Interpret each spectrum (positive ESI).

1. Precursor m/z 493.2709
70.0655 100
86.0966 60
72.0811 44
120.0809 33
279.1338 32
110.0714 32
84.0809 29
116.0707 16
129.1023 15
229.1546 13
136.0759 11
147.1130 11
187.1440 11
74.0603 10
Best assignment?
Fragments with one fitting formula: 147.1130 C6H15N2O2+, 136.0759 C8H10NO+, 116.0707 C5H10NO2+, 110.0714 C5H8N3+, 86.0966 C5H12N+, 84.0809 C5H10N+, 74.0603 C3H8NO+, 72.0811 C4H10N+, 70.0655 C4H8N+. Commonly read as 110.0714 (histidine immonium), 86.0966 (leucine or isoleucine immonium), 84.0809 (lysine or pipecolate immonium), though other structures fit. Ranked ion formulas (unconfirmed): C29H37N2O5+, score 0.20. RT = 129 s

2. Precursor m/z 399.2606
70.0655 100 C4H8N+
86.0966 100 C5H12N+
229.1549 57 C11H21N2O3+
120.0809 50
72.0812 43 C4H10N+
116.0707 30 C5H10NO2+
84.0810 27 C5H10N+
191.1181 23 C11H15N2O+
143.1180 21 C7H15N2O+
110.0714 17 C5H8N3+
221.1292 13 C12H17N2O2+
84.0446 12 C4H6NO+
136.0760 12 C8H10NO+
171.1129 12 C8H15N2O2+
Identity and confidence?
Tentatively CCC(C)C(NC(=O)C1CCCN1C(=O)C(NC(=O)C(C)N)C(C)C)C(=O)O or a related isomer (C19H34N4O5, [M+H]+). Class: Polypeptides. (p = 0.52). RT = 129 s.
Candidates for C19H34N4O5 [M+H]+, with the chance of each: CCC(C)C(NC(=O)C1CCCN1C(=O)C(NC(=O)C(C)N)C(C)C)C(=O)O (0.12); CCC(C)C(NC(=O)C1CCCN1C(=O)C(C)NC(=O)C(N)C(C)C)C(=O)O (in silico) (0.04); something else (0.84)

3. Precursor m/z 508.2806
86.0966 100 C5H12N+
70.0655 65 C4H8N+
120.0809 41
72.0811 40 C4H10N+
84.0810 18 C5H10N+
136.0759 15 C8H10NO+
186.1237 14 C8H16N3O2+
84.0446 14 C4H6NO+
116.0708 14 C5H10NO2+
201.1236 12 C9H17N2O3+
129.1025 12
279.1334 11 C14H19N2O4+
247.1114 10
110.0714 10 C5H8N3+
Which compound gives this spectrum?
Ion formula probably C21H42N5O7S+. Another ion of the same compound would help confirm this. (p = 0.61). RT = 129 s

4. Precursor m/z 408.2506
86.0966 100 C5H12N+
199.1806 42 C11H23N2O+
227.1757 13 C12H23N2O2+
70.0655 11 C4H8N+
72.0811 10 C4H10N+
84.0810 7 C5H10N+
120.0809 6
87.0999 5
136.0759 5 C8H10NO+
116.0707 5 C5H10NO2+
200.1839 5
294.1418 4
Identity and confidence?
Tentatively Leu-Ile-Tyr, CCC(C)C(NC(=O)C(N)CC(C)C)C(=O)NC(Cc1ccc(O)cc1)C(=O)O or a related isomer (C21H33N3O5, [M+H]+). Class: Polypeptides. (p = 0.52). RT = 130 s.
Candidates for C21H33N3O5 [M+H]+, with the chance of each: Leu-Ile-Tyr, CCC(C)C(NC(=O)C(N)CC(C)C)C(=O)NC(Cc1ccc(O)cc1)C(=O)O (0.05); Leu-Leu-Tyr, CC(C)CC(N)C(=O)NC(CC(C)C)C(=O)NC(Cc1ccc(O)cc1)C(=O)O (0.05); Ile-Ile-Tyr, CCC(C)C(N)C(=O)NC(C(=O)NC(Cc1ccc(O)cc1)C(=O)O)C(C)CC (0.03); Ile-Leu-Tyr, CCC(C)C(N)C(=O)NC(CC(C)C)C(=O)NC(Cc1ccc(O)cc1)C(=O)O (0.03); something else (0.84)

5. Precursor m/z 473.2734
86.0966 100 C5H12N+
70.0655 39 C4H8N+
72.0812 35 C4H10N+
229.0936 30 C8H13N4O4+
84.0810 15 C5H10N+
116.0708 12 C5H10NO2+
87.0555 12 C3H7N2O+
212.0670 12 C8H10N3O4+
184.0720 12 C7H10N3O3+
143.1180 9 C7H15N2O+
110.0714 9 C5H8N3+
84.0446 8 C4H6NO+
129.1022 8
342.1775 8 C14H24N5O5+
What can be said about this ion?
C20H37N6O7+; most likely C20H36N6O7 as [M+H]+. No structure assigned. (p = 0.85). RT = 130 s

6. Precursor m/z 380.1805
187.1078 100 C8H15N2O3+
72.0811 36 C4H10N+
120.0808 31
268.1266 26
86.0966 22 C5H12N+
166.0864 19 C9H12NO2+
215.1029 19 C9H15N2O4+
155.0428 16
317.1746 12 C17H23N3O3+•
70.0655 12 C4H8N+
127.0866 11 C6H11N2O+
142.0864 11 C7H12NO2+
188.1113 9
84.0809 9 C5H10N+
Identity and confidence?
Tentatively Asp-Val-Phe, CC(C)C(NC(=O)C(N)CC(=O)O)C(=O)NC(Cc1ccccc1)C(=O)O or a related isomer (C18H25N3O6, [M+H]+). Class: Polypeptides. (p = 0.65). RT = 130 s.
Candidates for C18H25N3O6 [M+H]+, with the chance of each: Asp-Val-Phe, CC(C)C(NC(=O)C(N)CC(=O)O)C(=O)NC(Cc1ccccc1)C(=O)O (0.65); something else (0.35)

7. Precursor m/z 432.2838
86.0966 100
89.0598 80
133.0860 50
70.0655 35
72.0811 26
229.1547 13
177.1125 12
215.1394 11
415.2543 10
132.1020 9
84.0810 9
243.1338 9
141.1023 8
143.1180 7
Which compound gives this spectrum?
Fragments with one fitting formula: 89.0598 C4H9O2+, 86.0966 C5H12N+, 84.0810 C5H10N+, 72.0811 C4H10N+, 70.0655 C4H8N+. Commonly read as 89.0598 (polyethylene glycol unit), 86.0966 (leucine or isoleucine immonium), 70.0655 (proline immonium), though other structures fit. RT = 131 s

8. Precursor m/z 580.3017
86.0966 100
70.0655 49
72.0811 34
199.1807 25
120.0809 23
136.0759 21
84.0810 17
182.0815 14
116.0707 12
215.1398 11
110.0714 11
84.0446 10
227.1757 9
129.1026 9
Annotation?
Fragments with one fitting formula: 136.0759 C8H10NO+, 116.0707 C5H10NO2+, 110.0714 C5H8N3+, 86.0966 C5H12N+, 84.0810 C5H10N+, 84.0446 C4H6NO+, 72.0811 C4H10N+, 70.0655 C4H8N+. Commonly read as 136.0759 (tyrosine immonium), 86.0966 (leucine or isoleucine immonium), 84.0810 (lysine or pipecolate immonium), though other structures fit. RT = 131 s

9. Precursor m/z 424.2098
136.0758 100 C8H10NO+
86.0966 87 C5H12N+
70.0655 65 C4H8N+
72.0811 58 C4H10N+
120.0809 39
265.1182 28 C13H17N2O4+
84.0810 25 C5H10N+
293.1126 16 C14H17N2O5+
116.0708 16 C5H10NO2+
166.0862 14 C9H12NO2+
132.1020 14 C6H14NO2+
84.0446 13 C4H6NO+
229.1548 13 C11H21N2O3+
102.0550 11 C4H8NO2+
Identity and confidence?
Tentatively Tyr-Ile-Glu, CCC(C)C(NC(=O)C(N)Cc1ccc(O)cc1)C(=O)NC(CCC(=O)O)C(=O)O or a related isomer (C20H29N3O7, [M+H]+). (p = 0.51). RT = 131 s

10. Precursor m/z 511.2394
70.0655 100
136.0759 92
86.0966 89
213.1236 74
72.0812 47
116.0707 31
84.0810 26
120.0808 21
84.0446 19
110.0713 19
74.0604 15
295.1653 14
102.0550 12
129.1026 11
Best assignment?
Fragments with one fitting formula: 136.0759 C8H10NO+, 116.0707 C5H10NO2+, 110.0713 C5H8N3+, 102.0550 C4H8NO2+, 86.0966 C5H12N+, 84.0810 C5H10N+, 84.0446 C4H6NO+, 74.0604 C3H8NO+, 72.0812 C4H10N+, 70.0655 C4H8N+. Commonly read as 136.0759 (tyrosine immonium), 110.0713 (histidine immonium), 86.0966 (leucine or isoleucine immonium), though other structures fit. Ranked ion formulas (unconfirmed): C23H35N4O9+, score 0.10. RT = 132 s

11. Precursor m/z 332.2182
173.1286 100 C8H17N2O2+
86.0966 34 C5H12N+
201.1234 21 C9H17N2O3+
174.1322 9
87.0554 7 C3H7N2O+
60.0449 6 C2H6NO+
128.1071 6 C7H14NO+
132.1020 5 C6H14NO2+
Which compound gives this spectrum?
Tentatively Ser-Ile-Leu, CCC(C)C(NC(=O)C(N)CO)C(=O)NC(CC(C)C)C(=O)O or a related isomer (C15H29N3O5, [M+H]+). Class: Carboxylic acids and derivatives. (p = 0.51). RT = 132 s.
Candidates for C15H29N3O5 [M+H]+, with the chance of each: Ser-Ile-Ile, CCC(C)C(NC(=O)C(NC(=O)C(N)CO)C(C)CC)C(=O)O (0.16); Ser-Ile-Leu, CCC(C)C(NC(=O)C(N)CO)C(=O)NC(CC(C)C)C(=O)O (0.10); Ser-Leu-Leu, CC(C)CC(NC(=O)C(CC(C)C)NC(=O)C(N)CO)C(=O)O (0.04); Ser-Leu-Ile, CCC(C)C(NC(=O)C(CC(C)C)NC(=O)C(N)CO)C(=O)O (0.04); something else (0.66)

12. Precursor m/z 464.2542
86.0966 100 C5H12N+
70.0655 61 C4H8N+
72.0811 58 C4H10N+
166.0865 51 C9H12NO2+
143.1181 49 C7H15N2O+
120.0809 45
171.1129 45 C8H15N2O2+
136.0759 26 C8H10NO+
221.1287 25 C12H17N2O2+
279.1339 22 C14H19N2O4+
223.1080 22 C11H15N2O3+
116.0707 21 C5H10NO2+
380.2186 18 C22H31NNaO3+ (loss of C3H4N2O)
84.0810 16 C5H10N+
Which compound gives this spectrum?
Ion formula probably C25H35N3NaO4+. Another ion of the same compound would help confirm this. (p = 0.62). RT = 132 s

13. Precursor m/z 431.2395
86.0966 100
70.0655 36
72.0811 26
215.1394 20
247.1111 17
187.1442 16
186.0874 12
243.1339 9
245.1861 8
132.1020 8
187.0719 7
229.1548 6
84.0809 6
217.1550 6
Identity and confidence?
Fragments with one fitting formula: 86.0966 C5H12N+, 84.0809 C5H10N+, 72.0811 C4H10N+, 70.0655 C4H8N+. Commonly read as 86.0966 (leucine or isoleucine immonium), 70.0655 (proline immonium), though other structures fit. Ranked ion formulas (unconfirmed): C20H35N2O8+, score 0.29. RT = 133 s

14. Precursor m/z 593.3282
593.3271 100 precursor
86.0966 50 C5H12N+
70.0655 44 C4H8N+
480.2428 31 C20H35N5NaO7+
436.2171 26 C18H31N5NaO6+
72.0811 24 C4H10N+
120.0808 24
337.1844 19
383.1902 14
136.0757 13 C8H10NO+
110.0713 13 C5H8N3+
333.1551 13
262.1189 12 C13H16N3O3+
339.1646 11 C13H24N4NaO5+
Best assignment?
C26H46N6NaO8+; most likely C26H46N6O8 as [M+Na]+. No structure assigned. Another ion of the same compound would help confirm this. (p = 0.72). RT = 133 s

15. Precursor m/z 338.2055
338.2050 100 precursor
225.1213 50 C9H18N2NaO3+
86.0966 35 C5H12N+
70.0655 18 C4H8N+
120.0809 16
84.0810 14 C5H10N+
154.0841 14 C6H13NNaO2+
72.0812 11 C4H10N+
116.0706 7 C5H10NO2+
121.0842 6
144.1020 6 C7H14NO2+
226.1239 5
112.0371 4 C3H7NNaO2+
84.0447 4 C4H6NO+
Which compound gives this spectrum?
C15H29N3NaO4+; most likely C15H29N3O4 as [M+Na]+. No structure assigned. (p = 0.84). RT = 133 s

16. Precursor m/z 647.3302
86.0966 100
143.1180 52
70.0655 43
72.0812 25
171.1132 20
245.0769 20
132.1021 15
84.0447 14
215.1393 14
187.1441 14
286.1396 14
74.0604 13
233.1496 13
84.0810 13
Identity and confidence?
Fragments with one fitting formula: 171.1132 C8H15N2O2+, 143.1180 C7H15N2O+, 132.1021 C6H14NO2+, 86.0966 C5H12N+, 84.0810 C5H10N+, 84.0447 C4H6NO+, 74.0604 C3H8NO+, 72.0812 C4H10N+, 70.0655 C4H8N+. Commonly read as 86.0966 (leucine or isoleucine immonium), 70.0655 (proline immonium), though other structures fit. RT = 134 s

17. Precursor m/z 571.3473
229.1549 100 C11H21N2O3+
70.0655 67 C4H8N+
171.1130 39 C8H15N2O2+
143.1180 31 C7H15N2O+
86.0966 19 C5H12N+
72.0811 18 C4H10N+
242.1501 18 C11H20N3O3+
343.1980 17 C15H27N4O5+
173.0923 15 C7H13N2O3+
230.1581 11
145.0973 7 C6H13N2O2+
298.1754 6 C14H24N3O4+
197.1286 6 C10H17N2O2+
330.2027 5 C15H28N3O5+
Identity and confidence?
C26H47N6O8+; most likely C26H46N6O8 as [M+H]+. No structure assigned. (p = 0.77). RT = 134 s

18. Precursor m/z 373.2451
86.0966 100 C5H12N+
132.1020 40 C6H14NO2+
196.1446 24 C10H18N3O+
197.1287 23 C10H17N2O2+
242.1500 15 C11H20N3O3+
355.2343 11 C17H31N4O4+ (loss of H2O)
214.1552 10 C10H20N3O2+
157.1337 10 C8H17N2O+
224.1397 9 C11H18N3O2+
185.1286 8 C9H17N2O2+
189.1235 8 C8H17N2O3+
84.0446 7 C4H6NO+
129.0659 7 C5H9N2O2+
83.0606 7 C4H7N2+
Identity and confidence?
Tentatively Gln-Leu-Ile, CCC(C)C(NC(=O)C(CC(C)C)NC(=O)C(N)CCC(N)=O)C(=O)O or a related isomer (C17H32N4O5, [M+H]+). Class: Carboxylic acids and derivatives. (p = 0.51). RT = 134 s

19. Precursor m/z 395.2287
395.2270 100 precursor
86.0966 82 C5H12N+
282.1422 81 C11H21N3NaO4+
136.0758 80 C8H10NO+
120.0809 66
72.0812 44 C4H10N+
70.0655 33 C4H8N+
110.0715 22 C5H8N3+
84.0810 21 C5H10N+
169.0585 19 C5H10N2NaO3+
235.1444 17 C13H19N2O2+
249.1235 17
249.1598 16 C14H21N2O2+
116.0707 11 C5H10NO2+
What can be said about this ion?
Ion formula probably C17H32N4NaO5+. (p = 0.52). RT = 135 s

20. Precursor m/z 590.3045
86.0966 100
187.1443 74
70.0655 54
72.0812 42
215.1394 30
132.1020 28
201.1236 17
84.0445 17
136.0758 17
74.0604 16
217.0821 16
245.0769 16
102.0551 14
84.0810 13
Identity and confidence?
Fragments with one fitting formula: 102.0551 C4H8NO2+, 86.0966 C5H12N+, 84.0810 C5H10N+, 84.0445 C4H6NO+, 74.0604 C3H8NO+, 72.0812 C4H10N+, 70.0655 C4H8N+. Commonly read as 86.0966 (leucine or isoleucine immonium), 84.0445 (glutamate or glutamine fragment), 70.0655 (proline immonium), though other structures fit. RT = 135 s

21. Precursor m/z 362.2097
70.0655 100 C4H8N+
86.0966 71 C5H12N+
217.1368 52
215.1394 48 C10H19N2O3+
120.0809 39
72.0811 38 C4H10N+
263.1392 31 C14H19N2O3+ (loss of C5H9NO)
104.0529 30
202.1271 27
155.1180 25 C8H15N2O+
201.1235 25 C9H17N2O3+
116.0707 23 C5H10NO2+
203.1209 21
245.1308 20
Which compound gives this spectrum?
C19H28N3O4+; most likely C19H27N3O4 as [M+H]+. No structure assigned. (p = 0.79). RT = 136 s.
Candidates for C19H27N3O4 [M+H]+, with the chance of each: Pro-Phe-Val, CC(C)C(NC(=O)C(Cc1ccccc1)NC(=O)C1CCCN1)C(=O)O (0.09); Phe-Pro-Val, CC(C)C(NC(=O)C1CCCN1C(=O)C(N)Cc1ccccc1)C(=O)O (0.03); something else (0.88)

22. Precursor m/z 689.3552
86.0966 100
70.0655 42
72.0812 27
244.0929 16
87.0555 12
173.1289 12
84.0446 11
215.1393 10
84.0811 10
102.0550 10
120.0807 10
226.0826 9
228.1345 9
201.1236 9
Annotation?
Fragments with one fitting formula: 173.1289 C8H17N2O2+, 102.0550 C4H8NO2+, 87.0555 C3H7N2O+, 86.0966 C5H12N+, 84.0811 C5H10N+, 84.0446 C4H6NO+, 72.0812 C4H10N+, 70.0655 C4H8N+. Commonly read as 70.0655 (proline immonium), though other structures fit. RT = 137 s

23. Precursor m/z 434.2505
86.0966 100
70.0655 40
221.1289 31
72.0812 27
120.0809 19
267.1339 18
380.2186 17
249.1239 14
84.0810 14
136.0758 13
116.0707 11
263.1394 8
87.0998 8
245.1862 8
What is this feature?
Neutral losses: 3 H2O to 380.2186. Fragments with one fitting formula: 116.0707 C5H10NO2+, 86.0966 C5H12N+, 84.0810 C5H10N+, 72.0812 C4H10N+, 70.0655 C4H8N+. Commonly read as 86.0966 (leucine or isoleucine immonium), 70.0655 (proline immonium), though other structures fit. RT = 137 s

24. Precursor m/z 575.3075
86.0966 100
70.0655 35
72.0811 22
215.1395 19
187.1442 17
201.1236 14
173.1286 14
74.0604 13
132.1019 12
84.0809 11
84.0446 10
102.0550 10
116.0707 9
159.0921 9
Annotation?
Fragments with one fitting formula: 159.0921 C10H11N2+, 116.0707 C5H10NO2+, 102.0550 C4H8NO2+, 86.0966 C5H12N+, 84.0809 C5H10N+, 84.0446 C4H6NO+, 74.0604 C3H8NO+, 72.0811 C4H10N+, 70.0655 C4H8N+. Commonly read as 86.0966 (leucine or isoleucine immonium), 70.0655 (proline immonium), though other structures fit. RT = 137 s

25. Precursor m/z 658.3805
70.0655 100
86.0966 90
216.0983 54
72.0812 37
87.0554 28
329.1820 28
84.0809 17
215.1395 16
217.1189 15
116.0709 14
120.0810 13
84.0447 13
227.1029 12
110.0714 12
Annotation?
Fragments with one fitting formula: 116.0709 C5H10NO2+, 110.0714 C5H8N3+, 87.0554 C3H7N2O+, 86.0966 C5H12N+, 84.0809 C5H10N+, 84.0447 C4H6NO+, 72.0812 C4H10N+, 70.0655 C4H8N+. Commonly read as 86.0966 (leucine or isoleucine immonium), 84.0809 (lysine or pipecolate immonium), 70.0655 (proline immonium), though other structures fit. RT = 137 s

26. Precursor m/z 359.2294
86.0966 100 C5H12N+
200.1395 76 C9H18N3O2+
201.1237 59 C9H17N2O3+
183.1130 25 C9H15N2O2+
228.1346 19 C10H18N3O3+
155.1180 16 C8H15N2O+
132.1020 11 C6H14NO2+
229.1183 11 C10H17N2O4+
141.1023 10 C7H13N2O+
201.1423 8
70.0655 7 C4H8N+
88.0394 5 C3H6NO2+
156.1021 5 C8H14NO2+
87.0554 5 C3H7N2O+
Best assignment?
Tentatively Asn-Leu-Ile, CCC(C)C(NC(=O)C(CC(C)C)NC(=O)C(N)CC(N)=O)C(=O)O or a related isomer (C16H30N4O5, [M+H]+). Class: Polypeptides. (p = 0.52). RT = 137 s

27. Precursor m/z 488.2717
86.0966 100 C5H12N+
244.0928 33 C9H14N3O5+
70.0655 30 C4H8N+
72.0811 21 C4H10N+
173.0559 20 C6H9N2O4+
143.1181 10 C7H15N2O+
84.0810 9 C5H10N+
116.0707 9 C5H10NO2+
245.1861 9 C12H25N2O3+
132.1020 9 C6H14NO2+
229.1552 8 C11H21N2O3+
199.0714 7 C8H11N2O4+
84.0445 7 C4H6NO+
201.1236 6 C9H17N2O3+
Identity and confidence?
Ion formula probably C21H38N5O8+. (p = 0.61). RT = 138 s

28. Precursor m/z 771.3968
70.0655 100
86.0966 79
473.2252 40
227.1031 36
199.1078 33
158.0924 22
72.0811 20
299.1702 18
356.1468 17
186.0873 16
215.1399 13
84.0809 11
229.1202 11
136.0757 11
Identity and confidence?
Fragments with one fitting formula: 158.0924 C6H12N3O2+, 86.0966 C5H12N+, 84.0809 C5H10N+, 72.0811 C4H10N+, 70.0655 C4H8N+. Commonly read as 86.0966 (leucine or isoleucine immonium), 70.0655 (proline immonium), though other structures fit. RT = 138 s

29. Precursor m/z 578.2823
70.0655 100 C4H8N+
215.1393 77 C10H19N2O3+
86.0966 61 C5H12N+
120.0808 31
72.0811 28 C4H10N+
235.1076 20 C12H15N2O3+
84.0810 16 C5H10N+
110.0714 16 C5H8N3+
229.1544 13 C11H21N2O3+
136.0759 13 C8H10NO+
84.0446 12 C4H6NO+
74.0604 12 C3H8NO+
116.0706 11 C5H10NO2+
578.2864 10 precursor
Which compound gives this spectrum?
C25H41N5NaO9+; most likely C25H41N5O9 as [M+Na]+. No structure assigned. A better scan would help confirm this. (p = 0.83). RT = 138 s

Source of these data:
Source: Mus musculus
Mass spectrometer: Q Exactive
Preparation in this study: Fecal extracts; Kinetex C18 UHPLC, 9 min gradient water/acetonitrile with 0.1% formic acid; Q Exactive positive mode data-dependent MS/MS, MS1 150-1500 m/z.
Material: feces
Strain: C57BL/6N
Method: C18 UHPLC, Q Exactive, positive mode
Project: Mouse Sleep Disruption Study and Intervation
Tags: Sleep Disruption
MassIVE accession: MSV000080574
